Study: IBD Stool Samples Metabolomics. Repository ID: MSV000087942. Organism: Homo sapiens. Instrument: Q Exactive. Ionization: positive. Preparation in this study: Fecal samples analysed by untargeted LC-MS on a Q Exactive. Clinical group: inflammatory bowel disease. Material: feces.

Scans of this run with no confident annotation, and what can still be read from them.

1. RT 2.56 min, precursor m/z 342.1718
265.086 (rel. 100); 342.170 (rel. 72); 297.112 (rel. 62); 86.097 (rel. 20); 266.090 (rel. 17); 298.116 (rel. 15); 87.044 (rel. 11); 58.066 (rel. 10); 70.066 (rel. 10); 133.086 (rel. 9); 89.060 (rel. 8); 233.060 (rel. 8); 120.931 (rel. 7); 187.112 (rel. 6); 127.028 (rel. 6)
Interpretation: Likely formula C20H24NO4 ([M]+, ion C20H24NO4+). Estimated probability 0.84.
Peak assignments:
- 342.170 C20H24NO4+ precursor
- 297.112 C18H17O4+ (C2H7N lost)
- 265.086 C17H13O3+ (C3H11NO lost)
- 187.112 C13H15O+
- 87.044 C4H7O2+
- 86.097 C5H12N+
- 70.066 C4H8N+
- 58.066 C3H8N+

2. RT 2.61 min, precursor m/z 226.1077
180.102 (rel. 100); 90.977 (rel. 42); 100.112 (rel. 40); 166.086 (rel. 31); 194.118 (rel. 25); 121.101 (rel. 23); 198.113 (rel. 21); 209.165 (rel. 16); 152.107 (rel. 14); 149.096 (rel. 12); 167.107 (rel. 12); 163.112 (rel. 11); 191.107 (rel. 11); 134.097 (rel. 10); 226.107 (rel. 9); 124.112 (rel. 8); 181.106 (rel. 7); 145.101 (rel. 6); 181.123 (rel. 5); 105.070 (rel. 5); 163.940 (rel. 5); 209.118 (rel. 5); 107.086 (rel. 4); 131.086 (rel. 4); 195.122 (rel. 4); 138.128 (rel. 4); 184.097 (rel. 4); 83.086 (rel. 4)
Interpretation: Likely formula C11H15NO4 ([M+H]+, ion C11H16NO4+). Estimated probability 0.75.
Peak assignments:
- 226.107 C11H16NO4+ precursor
- 198.113 C10H16NO3+ (CO lost)
- 180.102 C10H14NO2+ (CH2O2 lost)
- 167.107 C10H15O2+ (CHNO2 lost)
- 166.086 C9H12NO2+ (C2H4O2 lost)
- 152.107 C9H14NO+ (C2H2O3 lost)
- 149.096 C10H13O+ (CH3NO3 lost)
- 134.097 C9H12N+ (C2H4O4 lost)
- 131.086 C10H11+ (CH5NO4 lost)
- 124.112 C8H14N+
- 121.101 C9H13+
- 107.086 C8H11+
- 105.070 C8H9+

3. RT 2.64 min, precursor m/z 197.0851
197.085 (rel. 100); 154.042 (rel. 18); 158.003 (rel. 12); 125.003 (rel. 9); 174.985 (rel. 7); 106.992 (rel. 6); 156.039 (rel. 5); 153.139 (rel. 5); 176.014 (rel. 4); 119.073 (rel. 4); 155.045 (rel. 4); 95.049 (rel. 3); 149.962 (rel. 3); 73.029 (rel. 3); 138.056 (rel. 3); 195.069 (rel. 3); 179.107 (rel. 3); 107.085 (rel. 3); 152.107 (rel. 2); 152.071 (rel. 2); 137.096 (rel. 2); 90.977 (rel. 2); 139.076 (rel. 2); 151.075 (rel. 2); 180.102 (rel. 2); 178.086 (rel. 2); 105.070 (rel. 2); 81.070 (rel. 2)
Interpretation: Fragments with one fitting formula: 107.085 C8H11+, 105.070 C8H9+, 81.070 C6H9+.

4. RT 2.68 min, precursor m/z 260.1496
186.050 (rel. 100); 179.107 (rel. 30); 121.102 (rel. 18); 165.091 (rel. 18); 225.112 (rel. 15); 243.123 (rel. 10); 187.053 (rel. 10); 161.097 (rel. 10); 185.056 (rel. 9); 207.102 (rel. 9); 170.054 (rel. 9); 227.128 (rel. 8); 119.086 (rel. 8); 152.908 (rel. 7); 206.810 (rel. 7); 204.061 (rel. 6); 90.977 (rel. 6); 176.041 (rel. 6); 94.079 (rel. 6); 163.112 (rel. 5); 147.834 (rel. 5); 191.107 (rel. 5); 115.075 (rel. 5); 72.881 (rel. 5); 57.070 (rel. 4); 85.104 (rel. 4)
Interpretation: Best ion formula, uncertain: C12H22NO5+.

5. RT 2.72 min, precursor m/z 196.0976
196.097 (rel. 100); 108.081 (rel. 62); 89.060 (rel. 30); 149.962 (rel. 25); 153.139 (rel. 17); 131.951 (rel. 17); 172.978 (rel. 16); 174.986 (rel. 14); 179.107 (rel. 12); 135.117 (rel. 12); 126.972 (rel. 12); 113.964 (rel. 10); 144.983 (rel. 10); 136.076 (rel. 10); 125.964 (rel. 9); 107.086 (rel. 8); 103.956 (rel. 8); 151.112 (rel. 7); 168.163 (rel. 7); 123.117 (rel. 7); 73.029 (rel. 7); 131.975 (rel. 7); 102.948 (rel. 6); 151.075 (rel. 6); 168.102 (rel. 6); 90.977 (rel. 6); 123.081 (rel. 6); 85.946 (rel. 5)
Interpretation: Likely formula C10H13NO3 ([M+H]+, ion C10H14NO3+).

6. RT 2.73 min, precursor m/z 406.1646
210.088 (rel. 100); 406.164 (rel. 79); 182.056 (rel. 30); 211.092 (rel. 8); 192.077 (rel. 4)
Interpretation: Best ion formula, uncertain: C19H25ClN5O3+. Estimated probability 0.57.
Peak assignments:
- 406.164 C19H25ClN5O3+ precursor
- 210.088 C9H12N3O3+
- 182.056 C7H8N3O3+

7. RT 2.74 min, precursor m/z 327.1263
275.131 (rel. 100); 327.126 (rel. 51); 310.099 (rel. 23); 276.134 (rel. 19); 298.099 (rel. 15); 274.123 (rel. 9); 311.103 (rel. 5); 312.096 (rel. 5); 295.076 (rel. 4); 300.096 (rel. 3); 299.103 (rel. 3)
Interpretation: Likely formula C19H19ClN2O ([M+H]+, ion C19H20ClN2O+).

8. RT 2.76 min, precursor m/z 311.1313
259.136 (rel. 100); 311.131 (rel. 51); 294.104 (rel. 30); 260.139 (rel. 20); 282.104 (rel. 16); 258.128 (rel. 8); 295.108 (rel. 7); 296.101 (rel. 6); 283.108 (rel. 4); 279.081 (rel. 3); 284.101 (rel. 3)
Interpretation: [M+H]+ of C19H19ClN2, probably Desloratadine, Clc1ccc2c(c1)CCc1cccnc1C2=C1CCNCC1. Class: Benzazepines. Estimated probability 0.82.
Peak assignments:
- 311.131 C19H20ClN2+ precursor
- 294.104 C19H17ClN+ (NH3 lost)
- 282.104 C18H17ClN+ (CH3N lost)
- 259.136 C19H17N+•
Candidates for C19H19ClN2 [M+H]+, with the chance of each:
- Desloratadine, Clc1ccc2c(c1)CCc1cccnc1C2=C1CCNCC1 0.82
- Clc1ccc2c(c1)CCc1ccncc1C2=C1CCNCC1 0.04
- none of these 0.14

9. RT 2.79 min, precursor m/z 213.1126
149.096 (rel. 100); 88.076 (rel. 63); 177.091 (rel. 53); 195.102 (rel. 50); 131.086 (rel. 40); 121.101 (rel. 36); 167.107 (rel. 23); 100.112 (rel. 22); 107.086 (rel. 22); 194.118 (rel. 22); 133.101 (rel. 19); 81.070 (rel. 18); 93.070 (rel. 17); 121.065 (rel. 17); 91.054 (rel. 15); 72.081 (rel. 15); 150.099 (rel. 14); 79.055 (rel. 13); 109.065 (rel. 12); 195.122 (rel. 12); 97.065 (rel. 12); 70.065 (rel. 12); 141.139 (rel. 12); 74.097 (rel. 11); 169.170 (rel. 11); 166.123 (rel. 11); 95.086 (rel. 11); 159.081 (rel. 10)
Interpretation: Losses from the precursor: H2O to 195.102, 2 H2O to 177.091, CH2O2 to 167.107, CH2O2 + H2O to 149.096. Fragments with one fitting formula: 167.107 C10H15O2+, 149.096 C10H13O+, 133.101 C10H13+, 121.101 C9H13+, 121.065 C8H9O+, 109.065 C7H9O+, 107.086 C8H11+, 97.065 C6H9O+, 95.086 C7H11+, 93.070 C7H9+, 91.054 C7H7+, 88.076 C4H10NO+, 81.070 C6H9+, 79.055 C6H7+, 74.097 C4H12N+, 72.081 C4H10N+, 70.065 C4H8N+.

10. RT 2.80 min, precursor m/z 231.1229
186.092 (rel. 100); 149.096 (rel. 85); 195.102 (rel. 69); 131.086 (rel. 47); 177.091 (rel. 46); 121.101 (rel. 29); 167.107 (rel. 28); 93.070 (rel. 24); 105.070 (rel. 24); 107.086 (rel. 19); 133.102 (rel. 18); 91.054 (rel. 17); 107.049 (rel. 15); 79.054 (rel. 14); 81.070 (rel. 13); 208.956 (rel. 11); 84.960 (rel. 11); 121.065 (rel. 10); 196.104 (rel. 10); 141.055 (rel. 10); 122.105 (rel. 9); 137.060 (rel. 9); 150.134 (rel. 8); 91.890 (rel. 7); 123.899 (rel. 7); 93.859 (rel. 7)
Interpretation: Likely formula C11H18O5 ([M+H]+, ion C11H19O5+). Estimated probability 0.95.
Peak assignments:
- 195.102 C11H15O3+ (2 H2O lost)
- 177.091 C11H13O2+ (3 H2O lost)
- 167.107 C10H15O2+ (CH2O2 + H2O lost)
- 149.096 C10H13O+ (CH6O4 lost)
- 141.055 C7H9O3+ (C4H10O2 lost)
- 137.060 C8H9O2+ (C3H10O3 lost)
- 133.102 C10H13+ (CH6O5 lost)
- 131.086 C10H11+
- 121.101 C9H13+
- 121.065 C8H9O+
- 107.086 C8H11+
- 107.049 C7H7O+
- 105.070 C8H9+
- 93.070 C7H9+
- 91.054 C7H7+
- 81.070 C6H9+
- 79.054 C6H7+

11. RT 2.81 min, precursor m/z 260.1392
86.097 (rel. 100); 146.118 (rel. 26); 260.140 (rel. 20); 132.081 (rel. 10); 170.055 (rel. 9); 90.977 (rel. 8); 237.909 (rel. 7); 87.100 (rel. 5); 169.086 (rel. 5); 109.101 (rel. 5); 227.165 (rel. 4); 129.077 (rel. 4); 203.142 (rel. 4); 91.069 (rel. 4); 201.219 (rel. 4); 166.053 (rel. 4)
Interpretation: Fragments with one fitting formula: 132.081 C9H10N+, 86.097 C5H12N+. Ranked ion formulas (unconfirmed): C14H18N3O2+ (score 0.25, explains 54%).

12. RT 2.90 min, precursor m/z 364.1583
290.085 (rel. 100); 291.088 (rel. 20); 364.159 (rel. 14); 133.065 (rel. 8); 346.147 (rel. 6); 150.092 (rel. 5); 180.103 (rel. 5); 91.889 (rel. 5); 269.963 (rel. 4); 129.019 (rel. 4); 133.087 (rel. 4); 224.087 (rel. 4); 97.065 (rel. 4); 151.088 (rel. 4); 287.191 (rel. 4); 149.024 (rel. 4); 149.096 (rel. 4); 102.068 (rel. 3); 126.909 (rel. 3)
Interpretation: Best ion formula, uncertain: C19H26NO4S+. This scan alone may not settle the call. Estimated probability 0.75.
Peak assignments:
- 364.159 C19H26NO4S+ precursor
- 346.147 C19H24NO3S+ (H2O lost)
- 290.085 C15H16NO3S+ (C4H10O lost)
- 180.103 C10H14NO2+
- 150.092 C9H12NO+
- 133.065 C9H9O+
- 129.019 C5H5O4+
Candidates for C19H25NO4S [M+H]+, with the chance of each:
- CC1(C)C2CCC1(CS(=O)(=O)NC1c3ccccc3CC1O)C(=O)C2 0.16
- none of these 0.84

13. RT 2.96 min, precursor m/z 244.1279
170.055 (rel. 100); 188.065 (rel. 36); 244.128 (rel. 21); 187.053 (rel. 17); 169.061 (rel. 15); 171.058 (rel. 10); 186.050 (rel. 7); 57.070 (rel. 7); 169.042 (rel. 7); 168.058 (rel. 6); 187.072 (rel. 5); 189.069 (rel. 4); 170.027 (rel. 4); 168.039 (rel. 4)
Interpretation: Best ion formula, uncertain: C13H21ClNO+. What was isolated is the M+2 isotope of that ion.

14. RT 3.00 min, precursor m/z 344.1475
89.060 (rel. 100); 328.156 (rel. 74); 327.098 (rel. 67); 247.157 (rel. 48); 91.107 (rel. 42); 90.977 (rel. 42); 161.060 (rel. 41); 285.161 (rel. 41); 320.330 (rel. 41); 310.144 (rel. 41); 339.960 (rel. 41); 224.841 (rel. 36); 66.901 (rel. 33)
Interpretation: Best ion formula, uncertain: C14H27KNO6+. This ion alone may not settle the call. Some main peaks are unassigned, so the spectrum may be mixed.

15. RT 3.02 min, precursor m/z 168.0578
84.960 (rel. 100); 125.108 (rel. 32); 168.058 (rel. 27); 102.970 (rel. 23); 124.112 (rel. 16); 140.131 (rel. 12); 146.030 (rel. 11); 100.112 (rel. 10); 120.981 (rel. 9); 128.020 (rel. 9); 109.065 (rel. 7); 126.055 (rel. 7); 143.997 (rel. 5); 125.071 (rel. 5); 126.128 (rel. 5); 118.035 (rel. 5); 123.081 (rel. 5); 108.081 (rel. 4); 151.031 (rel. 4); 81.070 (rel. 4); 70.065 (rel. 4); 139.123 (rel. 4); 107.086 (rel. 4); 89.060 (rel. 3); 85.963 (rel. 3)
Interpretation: Composition C9H11ClN+; not identified further. This scan alone may not settle the call. Some main peaks are unassigned, so the spectrum may be mixed.
